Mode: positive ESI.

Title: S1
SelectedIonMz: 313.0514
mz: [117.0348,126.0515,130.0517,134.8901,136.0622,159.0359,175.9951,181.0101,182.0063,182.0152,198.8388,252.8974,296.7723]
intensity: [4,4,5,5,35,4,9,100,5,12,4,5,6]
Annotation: Neutral losses: C5H8O4 to 181.0101. No formula scored well. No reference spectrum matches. Observed at 3.0 min. CE 15.

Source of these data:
Mass spectrometer: Waters SYNAPT G2-S
